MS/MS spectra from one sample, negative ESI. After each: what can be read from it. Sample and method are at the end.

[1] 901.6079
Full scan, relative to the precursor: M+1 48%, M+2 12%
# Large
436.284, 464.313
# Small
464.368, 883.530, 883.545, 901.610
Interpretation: Probably LPE O-17:1, C22H46NO6P, as [2M-H]-. Another ion of the same compound would help confirm this. (p = 0.86). Observed at 3.0 min. Collision energy 30.

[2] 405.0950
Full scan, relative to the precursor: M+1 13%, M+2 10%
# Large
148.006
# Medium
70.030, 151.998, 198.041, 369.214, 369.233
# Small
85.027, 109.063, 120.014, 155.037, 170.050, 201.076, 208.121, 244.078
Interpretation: Low-mass fragments fit 70.030 C3H4NO-. Observed at 3.0 min. Collision energy 30.

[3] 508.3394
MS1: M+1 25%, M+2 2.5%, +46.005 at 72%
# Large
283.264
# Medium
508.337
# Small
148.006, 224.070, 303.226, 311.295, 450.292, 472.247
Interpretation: Likely formula C25H52NO7P ([M-H]-, ion C25H51NO7P-). Class: Glycerophospholipids. This scan alone may not settle the call. (p = 0.92). Observed at 3.0 min. Collision energy 30.
Assigned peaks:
- 283.264 C18H35O2-
- 311.295 C20H39O2- (loss of C5H12NO5P)
- 508.337 C25H51NO7P- precursor
Chance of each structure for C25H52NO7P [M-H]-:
- CCCCCCCCCCCCCCCCCC(=O)OCC(O)COP(=O)(O)OCCN(C)C, p=0.43
- other, p=0.57

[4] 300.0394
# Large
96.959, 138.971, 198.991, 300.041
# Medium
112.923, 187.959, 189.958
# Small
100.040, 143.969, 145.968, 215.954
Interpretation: [M-H]- of C8H15NO9S; best candidate, uncertain: N-Acetylglucosamine 6-sulfate, CC(=O)NC1C(O)OC(COS(=O)(=O)O)C(O)C1O. Class: Organooxygen compounds. (p = 0.57). Observed at 3.0 min. Collision energy 30.
Assigned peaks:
- 96.959 HO4S-
- 138.971 C2H3O5S- (loss of C6H11NO4)
- 198.991 C4H7O7S- (loss of C4H7NO2)
- 300.041 C8H14NO9S- precursor
Chance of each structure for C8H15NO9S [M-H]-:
- N-Acetylglucosamine 6-sulfate, CC(=O)NC1C(O)OC(COS(=O)(=O)O)C(O)C1O, p=0.57
- N-Acetylgalactosamine 6-sulfate, CC(=O)NC(C=O)C(O)C(O)C(O)COS(=O)(=O)O, p=0.03
- other, p=0.40

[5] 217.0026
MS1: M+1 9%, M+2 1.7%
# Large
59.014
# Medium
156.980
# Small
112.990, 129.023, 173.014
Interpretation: Precursor loses C2H4O2 to 156.980. Low-mass fragments fit 59.014 C2H3O2-. Observed at 3.1 min. Collision energy 30.

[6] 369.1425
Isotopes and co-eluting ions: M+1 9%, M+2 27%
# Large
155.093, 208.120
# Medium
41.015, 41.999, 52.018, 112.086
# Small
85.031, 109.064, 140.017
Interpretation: Low-mass fragments fit 85.031 C4H5O2-, 52.018 C3H2N-. Observed at 3.1 min. Collision energy 30.

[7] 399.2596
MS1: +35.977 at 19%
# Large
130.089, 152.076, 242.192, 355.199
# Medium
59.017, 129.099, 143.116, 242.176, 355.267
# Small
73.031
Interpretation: Precursor loses CO2 to 355.267. Low-mass fragments fit 130.089 C6H12NO2-, 73.031 C3H5O2-. Observed at 3.1 min. Collision energy 30.

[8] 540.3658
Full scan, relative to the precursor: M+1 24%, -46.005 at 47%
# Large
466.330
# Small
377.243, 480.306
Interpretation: Tentative composition C26H55NO8P-. Class: Glycerophospholipids. This scan alone may not settle the call. (p = 0.78). Observed at 3.1 min. Collision energy 30.
Assigned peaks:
- 466.330 C23H49NO6P- (loss of C3H6O2)

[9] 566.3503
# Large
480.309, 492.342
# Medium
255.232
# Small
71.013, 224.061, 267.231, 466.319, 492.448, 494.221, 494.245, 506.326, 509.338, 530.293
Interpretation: Formula candidates: C34H48NO6- 0.59; C31H52NO6S- 0.18; C27H53NO9P- 0.17. Top candidate: [M-H]- of C34H49NO6. If C34H48NO6-: fragment formulas: 480.309 C30H42NO4-, 466.319 C26H44NO6-, 255.232 C16H31O2-. Observed at 3.1 min. Collision energy 30.

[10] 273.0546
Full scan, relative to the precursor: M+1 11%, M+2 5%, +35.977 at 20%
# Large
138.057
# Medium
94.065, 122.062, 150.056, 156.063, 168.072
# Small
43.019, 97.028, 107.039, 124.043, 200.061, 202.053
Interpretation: Formula candidates: C10H13N2O5S- 0.87. Top candidate: [M-H]- of C10H14N2O5S. If C10H13N2O5S-: fragments: 202.053 C8H12NO3S-, 150.056 C8H8NO2-, 138.057 C7H8NO2-, 122.062 C7H8NO-, 97.028 C5H5O2-, 94.065 C6H8N-. Observed at 3.1 min. Collision energy 30.

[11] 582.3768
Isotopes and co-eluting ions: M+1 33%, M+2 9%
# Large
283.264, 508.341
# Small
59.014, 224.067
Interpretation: Probably LPC 18:0, C26H54NO7P, as [M+CH3COO]-. (p = 0.80). Observed at 3.1 min. Collision energy 30.
Assigned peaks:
- 283.264 C18H35O2-
- 508.341 C25H51NO7P- (loss of C3H6O2)

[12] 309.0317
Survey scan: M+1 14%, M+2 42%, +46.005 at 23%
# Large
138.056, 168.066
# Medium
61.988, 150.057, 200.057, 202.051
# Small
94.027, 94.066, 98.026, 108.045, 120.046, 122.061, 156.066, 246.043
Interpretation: Formula candidates: C8H13N4O5S2- 0.11. Observed at 3.1 min. Collision energy 30.

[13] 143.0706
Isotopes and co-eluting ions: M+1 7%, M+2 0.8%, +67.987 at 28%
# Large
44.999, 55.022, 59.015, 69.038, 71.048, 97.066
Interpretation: The ion is C7H11O3-. This scan alone may not settle the call. Much of the strong signal is not assigned to this ion. Observed at 3.1 min. Collision energy 30.

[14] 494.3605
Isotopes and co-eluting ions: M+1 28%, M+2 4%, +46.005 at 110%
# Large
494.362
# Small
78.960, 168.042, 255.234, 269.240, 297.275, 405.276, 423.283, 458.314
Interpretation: Tentative composition C25H53NO6P-. (p = 0.68). Observed at 3.1 min. Collision energy 30.
Assigned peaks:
- 78.960 O3P-
- 168.042 C4H11NO4P-
- 255.234 C16H31O2-
- 405.276 C21H42O5P- (loss of C4H11NO)
- 423.283 C21H44O6P- (loss of C4H9N)
- 494.362 C25H53NO6P- precursor
Chance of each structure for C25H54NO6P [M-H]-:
- CCCCCCCCCCCCCCCCCCOCC(O)COP(=O)(O)OCCN(C)C, p=0.14
- other, p=0.86

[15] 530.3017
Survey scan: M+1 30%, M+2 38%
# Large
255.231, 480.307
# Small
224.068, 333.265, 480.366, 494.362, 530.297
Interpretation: Probably LPC 16:0, C24H50NO7P, as [M+Cl]-. (p = 0.83). Observed at 3.1 min. Collision energy 30.
Assigned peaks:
- 255.231 C16H31O2-
- 530.297 C24H50ClNO7P- precursor

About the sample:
Mass spectrometer: ABI Sciex 6600 TripleTOF
Sample: method: HILIC, negative mode; run type: pooled QC; chromatography: HILIC; ACQUITY UPLC BEH Amide (100 x 2.1mm,1.7um); sample source: holobiont; material: Holobiont
Dataset: Lineage-Specific Thermal Tolerance Mechanisms in Stony and Soft Corals: Insights from Photophysiology and Metabolomics
Repository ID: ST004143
